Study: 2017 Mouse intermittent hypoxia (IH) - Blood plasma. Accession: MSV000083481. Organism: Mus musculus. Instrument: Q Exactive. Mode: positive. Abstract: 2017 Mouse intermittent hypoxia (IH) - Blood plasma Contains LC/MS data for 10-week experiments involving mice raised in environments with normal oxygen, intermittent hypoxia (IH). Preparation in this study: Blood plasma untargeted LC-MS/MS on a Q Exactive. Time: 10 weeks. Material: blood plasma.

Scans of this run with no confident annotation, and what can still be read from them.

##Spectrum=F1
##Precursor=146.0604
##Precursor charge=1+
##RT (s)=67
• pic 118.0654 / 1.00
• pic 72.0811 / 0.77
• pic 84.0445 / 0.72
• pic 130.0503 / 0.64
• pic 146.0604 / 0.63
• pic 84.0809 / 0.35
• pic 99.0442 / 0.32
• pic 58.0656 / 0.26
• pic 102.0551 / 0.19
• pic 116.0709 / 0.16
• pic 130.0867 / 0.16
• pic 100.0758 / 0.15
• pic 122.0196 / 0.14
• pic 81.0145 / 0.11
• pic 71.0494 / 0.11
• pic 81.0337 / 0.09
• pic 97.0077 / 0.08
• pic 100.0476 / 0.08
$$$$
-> Ion formula C9H8NO+; adduct and structure open. Much of the strong signal is not assigned to this ion.

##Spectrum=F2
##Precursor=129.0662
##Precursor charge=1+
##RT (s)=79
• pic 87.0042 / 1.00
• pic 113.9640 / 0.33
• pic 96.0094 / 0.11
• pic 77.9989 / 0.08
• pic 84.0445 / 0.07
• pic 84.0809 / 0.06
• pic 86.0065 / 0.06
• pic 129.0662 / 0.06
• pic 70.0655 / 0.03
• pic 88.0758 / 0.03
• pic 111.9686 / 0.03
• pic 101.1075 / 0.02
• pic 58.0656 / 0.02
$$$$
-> Best ion formula, uncertain: C5H9N2O2+. The call may need more than this one scan. Much of the strong signal is not assigned to this ion.

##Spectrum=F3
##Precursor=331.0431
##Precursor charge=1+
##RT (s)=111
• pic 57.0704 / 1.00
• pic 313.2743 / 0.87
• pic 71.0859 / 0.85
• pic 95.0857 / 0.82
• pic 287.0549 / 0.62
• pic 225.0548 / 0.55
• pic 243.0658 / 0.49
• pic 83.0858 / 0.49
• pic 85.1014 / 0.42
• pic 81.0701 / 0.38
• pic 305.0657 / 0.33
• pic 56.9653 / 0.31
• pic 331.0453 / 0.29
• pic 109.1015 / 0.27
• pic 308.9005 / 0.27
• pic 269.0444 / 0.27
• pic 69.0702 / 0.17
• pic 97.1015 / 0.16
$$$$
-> Likely metal adduct ion.

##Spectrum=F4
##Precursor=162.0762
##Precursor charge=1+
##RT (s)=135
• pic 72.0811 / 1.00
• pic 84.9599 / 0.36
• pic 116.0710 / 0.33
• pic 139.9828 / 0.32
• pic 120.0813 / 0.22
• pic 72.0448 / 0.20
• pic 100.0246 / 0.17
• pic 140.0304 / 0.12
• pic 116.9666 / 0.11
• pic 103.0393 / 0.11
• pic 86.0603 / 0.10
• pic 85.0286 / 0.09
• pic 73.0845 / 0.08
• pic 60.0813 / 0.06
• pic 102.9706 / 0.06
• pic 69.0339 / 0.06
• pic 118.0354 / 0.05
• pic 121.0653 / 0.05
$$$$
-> Likely formula C6H11NO4 ([M+H]+, ion C6H12NO4+).
Peak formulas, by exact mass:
60.0813 C3H10N+ (loss of C3H2O4)
69.0339 C4H5O+ (loss of C2H7NO3)
72.0448 C3H6NO+ (loss of C3H6O3)
72.0811 C4H10N+ (loss of C2H2O4)
85.0286 C4H5O2+ (loss of C2H7NO2)
86.0603 C4H8NO+ (loss of C2H4O3)
103.0393 C4H7O3+ (loss of C2H5NO)
116.0710 C5H10NO2+ (loss of CH2O2)

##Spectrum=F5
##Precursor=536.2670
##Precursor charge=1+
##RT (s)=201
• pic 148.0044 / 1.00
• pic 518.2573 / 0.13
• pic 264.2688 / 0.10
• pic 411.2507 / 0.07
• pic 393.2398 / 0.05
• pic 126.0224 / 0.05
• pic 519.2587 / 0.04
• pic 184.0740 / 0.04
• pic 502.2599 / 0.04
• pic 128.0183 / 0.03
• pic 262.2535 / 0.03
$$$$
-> Tentatively CC(CCC(=O)NCCS(=O)(=O)O)C1CCC2C3C(O)CC4CC(O)CCC4(C)C3CC(=O)C12C or a related isomer (C26H43NO7S, [M+Na]+).
Peak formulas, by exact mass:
126.0224 C2H8NO3S+
148.0044 C2H7NNaO3S+
184.0740 C10H11NNaO+
264.2688 C18H34N+
411.2507 C24H36NaO4+ (loss of C2H7NO3S)
518.2573 C26H41NNaO6S+ (loss of H2O)

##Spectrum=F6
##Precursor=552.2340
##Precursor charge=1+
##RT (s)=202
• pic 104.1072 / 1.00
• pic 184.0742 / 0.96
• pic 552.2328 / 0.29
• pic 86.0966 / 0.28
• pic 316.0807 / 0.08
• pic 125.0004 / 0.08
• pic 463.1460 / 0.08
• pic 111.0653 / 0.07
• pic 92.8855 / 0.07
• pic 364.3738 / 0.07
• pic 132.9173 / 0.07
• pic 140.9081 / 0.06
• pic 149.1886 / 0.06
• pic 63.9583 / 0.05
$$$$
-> By mass alone: 104.1072 C5H14NO+, 86.0966 C5H12N+. Commonly read as 104.1072 (choline), though other structures fit. Candidate ion formulas, none certain: C25H40NNaO9P+ (score 0.18, explains 65%).

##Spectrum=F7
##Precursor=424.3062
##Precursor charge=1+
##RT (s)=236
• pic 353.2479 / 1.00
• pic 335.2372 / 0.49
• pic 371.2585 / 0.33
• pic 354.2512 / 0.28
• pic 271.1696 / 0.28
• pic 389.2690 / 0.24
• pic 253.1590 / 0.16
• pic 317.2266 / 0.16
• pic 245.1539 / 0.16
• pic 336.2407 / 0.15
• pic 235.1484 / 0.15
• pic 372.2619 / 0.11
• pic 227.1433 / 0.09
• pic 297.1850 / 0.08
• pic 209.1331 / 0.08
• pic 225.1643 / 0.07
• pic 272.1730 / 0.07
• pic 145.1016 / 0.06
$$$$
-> [M+NH4]+ of C24H38O5; best candidate, uncertain: 7-Ketodeoxycholic acid, CC(CCC(=O)O)C1CCC2C3C(=O)CC4CC(O)CCC4(C)C3CC(O)C12C.
Structure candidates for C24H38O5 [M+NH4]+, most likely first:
7-Ketodeoxycholic acid, CC(CCC(=O)O)C1CCC2C3C(=O)CC4CC(O)CCC4(C)C3CC(O)C12C: 0.67
none of these: 0.33
Peak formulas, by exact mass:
145.1016 C11H13+
209.1331 C16H17+
225.1643 C17H21+ (loss of C7H21NO5)
227.1433 C16H19O+ (loss of C8H23NO4)
335.2372 C24H31O+ (loss of H11NO4)
353.2479 C24H33O2+ (loss of H9NO3)
371.2585 C24H35O3+ (loss of 2 H2O + NH3)
389.2690 C24H37O4+ (loss of H2O + NH3)

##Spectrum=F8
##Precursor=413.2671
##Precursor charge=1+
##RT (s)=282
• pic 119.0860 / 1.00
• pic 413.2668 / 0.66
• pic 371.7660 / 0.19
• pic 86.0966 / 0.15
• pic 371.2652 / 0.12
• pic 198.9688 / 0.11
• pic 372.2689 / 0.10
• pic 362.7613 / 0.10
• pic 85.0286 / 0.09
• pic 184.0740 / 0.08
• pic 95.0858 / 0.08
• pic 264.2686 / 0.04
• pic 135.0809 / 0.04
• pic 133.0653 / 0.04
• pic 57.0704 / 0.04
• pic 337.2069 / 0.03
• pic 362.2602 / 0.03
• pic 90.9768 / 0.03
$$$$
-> By mass alone: 119.0860 C9H11+, 95.0858 C7H11+, 86.0966 C5H12N+, 85.0286 C4H5O2+.

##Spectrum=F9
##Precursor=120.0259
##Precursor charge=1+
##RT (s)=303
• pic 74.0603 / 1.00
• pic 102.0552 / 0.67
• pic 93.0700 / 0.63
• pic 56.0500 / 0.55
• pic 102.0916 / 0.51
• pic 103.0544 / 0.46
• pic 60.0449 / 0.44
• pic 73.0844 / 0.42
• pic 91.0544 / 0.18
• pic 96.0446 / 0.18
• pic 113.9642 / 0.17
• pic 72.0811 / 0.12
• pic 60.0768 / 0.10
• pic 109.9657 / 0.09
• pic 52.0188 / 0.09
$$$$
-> Unassigned.

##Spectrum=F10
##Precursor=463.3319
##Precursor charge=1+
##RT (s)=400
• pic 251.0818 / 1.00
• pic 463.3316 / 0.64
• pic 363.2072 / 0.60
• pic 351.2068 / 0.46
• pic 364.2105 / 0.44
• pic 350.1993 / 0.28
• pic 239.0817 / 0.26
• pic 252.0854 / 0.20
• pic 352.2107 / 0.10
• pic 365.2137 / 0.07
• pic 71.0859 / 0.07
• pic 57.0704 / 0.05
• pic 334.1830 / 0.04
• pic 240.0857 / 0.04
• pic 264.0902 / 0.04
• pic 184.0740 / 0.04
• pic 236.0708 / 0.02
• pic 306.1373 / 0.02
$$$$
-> Likely formula C30H42N2O2 ([M+H]+, ion C30H43N2O2+).
Structure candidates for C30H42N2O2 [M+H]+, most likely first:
1,4-bis(2-ethylhexylamino)anthracene-9,10-dione, CCCCC(CC)CNc1ccc(NCC(CC)CCCC)c2c1C(=O)c1ccccc1C2=O: 0.18
1,4-bis(octylamino)anthracene-9,10-dione, CCCCCCCCNc1ccc(NCCCCCCCC)c2c1C(=O)c1ccccc1C2=O: 0.15
none of these: 0.67
Peak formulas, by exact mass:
57.0704 C4H9+
71.0859 C5H11+
239.0817 C14H11N2O2+
251.0818 C15H11N2O2+
350.1993 C22H26N2O2+•
351.2068 C22H27N2O2+ (loss of C8H16)
363.2072 C23H27N2O2+ (loss of C7H16)
463.3316 C30H43N2O2+ (precursor)

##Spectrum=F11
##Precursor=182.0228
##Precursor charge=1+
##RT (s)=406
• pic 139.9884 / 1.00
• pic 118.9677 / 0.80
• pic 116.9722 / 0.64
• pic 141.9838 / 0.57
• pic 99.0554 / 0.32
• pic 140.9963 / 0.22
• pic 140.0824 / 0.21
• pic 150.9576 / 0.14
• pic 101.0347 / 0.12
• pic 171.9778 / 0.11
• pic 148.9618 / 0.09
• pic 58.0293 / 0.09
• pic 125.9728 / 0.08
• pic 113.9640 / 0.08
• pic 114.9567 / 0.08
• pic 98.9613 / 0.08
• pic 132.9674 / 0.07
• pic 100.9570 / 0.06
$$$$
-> Likely inorganic or metal-containing ion.

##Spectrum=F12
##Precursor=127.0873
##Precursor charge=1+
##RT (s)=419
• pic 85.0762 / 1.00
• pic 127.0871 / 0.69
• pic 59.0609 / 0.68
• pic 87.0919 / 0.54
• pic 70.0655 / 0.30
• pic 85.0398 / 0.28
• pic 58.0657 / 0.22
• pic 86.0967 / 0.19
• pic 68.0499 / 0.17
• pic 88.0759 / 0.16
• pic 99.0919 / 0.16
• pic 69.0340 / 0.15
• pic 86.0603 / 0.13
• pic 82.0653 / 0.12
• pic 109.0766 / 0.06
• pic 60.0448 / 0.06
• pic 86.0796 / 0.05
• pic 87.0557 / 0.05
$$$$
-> Likely formula C6H10N2O ([M+H]+, ion C6H11N2O+).
Structure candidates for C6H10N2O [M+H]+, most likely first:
2,4-dimethyl-4,5-dihydro-1H-pyrimidin-6-one, CC1=NC(C)CC(=O)N1: 0.19
2,5-dimethyl-4,5-dihydro-1H-pyrimidin-6-one, CC1=NCC(C)C(=O)N1: 0.06
none of these: 0.75
Peak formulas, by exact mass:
58.0657 C3H8N+ (loss of C3H3NO)
59.0609 C2H7N2+ (loss of C4H4O)
60.0448 C2H6NO+ (loss of C4H5N)
68.0499 C4H6N+ (loss of C2H5NO)
69.0340 C4H5O+ (loss of C2H6N2)
70.0655 C4H8N+ (loss of C2H3NO)
82.0653 C5H8N+ (loss of CH3NO)
85.0398 C3H5N2O+ (loss of C3H6)
85.0762 C4H9N2+ (loss of C2H2O)
86.0603 C4H8NO+ (loss of C2H3N)
87.0557 C3H7N2O+ (loss of C3H4)
88.0759 C4H10NO+ (loss of C2HN)
99.0919 C5H11N2+ (loss of CO)
109.0766 C6H9N2+ (loss of H2O)
127.0871 C6H11N2O+ (precursor)

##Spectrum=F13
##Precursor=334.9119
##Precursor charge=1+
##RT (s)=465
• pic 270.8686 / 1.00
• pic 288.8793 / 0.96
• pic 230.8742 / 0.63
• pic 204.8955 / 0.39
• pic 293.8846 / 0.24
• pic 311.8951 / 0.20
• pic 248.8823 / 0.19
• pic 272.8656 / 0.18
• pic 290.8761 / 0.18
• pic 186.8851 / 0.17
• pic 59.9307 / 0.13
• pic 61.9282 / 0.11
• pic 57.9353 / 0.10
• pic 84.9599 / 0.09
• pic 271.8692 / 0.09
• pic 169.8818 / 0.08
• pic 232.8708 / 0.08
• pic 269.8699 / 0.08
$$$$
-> Likely inorganic or metal-containing ion.

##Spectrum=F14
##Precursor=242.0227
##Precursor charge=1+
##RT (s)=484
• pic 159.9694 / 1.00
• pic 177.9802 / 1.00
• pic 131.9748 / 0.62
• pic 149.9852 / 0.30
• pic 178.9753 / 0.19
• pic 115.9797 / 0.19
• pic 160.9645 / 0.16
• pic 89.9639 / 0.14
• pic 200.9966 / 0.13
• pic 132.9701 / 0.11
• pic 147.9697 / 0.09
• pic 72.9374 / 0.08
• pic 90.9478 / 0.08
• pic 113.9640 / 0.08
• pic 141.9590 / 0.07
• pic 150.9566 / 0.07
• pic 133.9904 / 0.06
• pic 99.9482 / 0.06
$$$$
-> Likely inorganic or metal-containing ion.

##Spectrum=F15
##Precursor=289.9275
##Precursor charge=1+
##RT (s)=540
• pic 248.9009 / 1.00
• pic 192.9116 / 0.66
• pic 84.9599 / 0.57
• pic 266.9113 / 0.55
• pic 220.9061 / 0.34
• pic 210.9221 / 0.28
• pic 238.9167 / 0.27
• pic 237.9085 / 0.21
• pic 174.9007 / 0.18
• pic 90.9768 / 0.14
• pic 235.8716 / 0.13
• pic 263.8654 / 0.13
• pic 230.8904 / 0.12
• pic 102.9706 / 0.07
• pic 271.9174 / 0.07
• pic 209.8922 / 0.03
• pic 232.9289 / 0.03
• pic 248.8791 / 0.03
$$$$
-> Likely inorganic or metal-containing ion.
